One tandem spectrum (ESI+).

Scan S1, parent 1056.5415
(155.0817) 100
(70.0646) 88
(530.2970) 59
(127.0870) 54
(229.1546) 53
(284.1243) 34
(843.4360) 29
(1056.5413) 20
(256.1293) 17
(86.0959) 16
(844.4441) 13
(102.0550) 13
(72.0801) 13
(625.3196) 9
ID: Low-mass fragments fit 155.0817 C7H11N2O2+, 127.0870 C6H11N2O+, 102.0550 C4H8NO2+, 86.0959 C5H12N+, 70.0646 C4H8N+. Often a marker: 86.0959 (leucine or isoleucine immonium), 70.0646 (proline immonium); isomers are possible. Observed at 556 s.

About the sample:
Sample origin: Pseudomonas aeruginosa
Instrument: timsTOF Pro
Study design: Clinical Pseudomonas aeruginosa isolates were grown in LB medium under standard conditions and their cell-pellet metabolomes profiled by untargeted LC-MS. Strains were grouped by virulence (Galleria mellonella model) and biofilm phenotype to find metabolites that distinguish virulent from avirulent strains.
Sample: material: bacterial cell pellet; extract: methanol; medium: LB medium; strain: isolate CH2690; time: grown to OD600 about 2; method: reversed-phase C18 LC-MS, ESI positive, timsTOF Pro
Data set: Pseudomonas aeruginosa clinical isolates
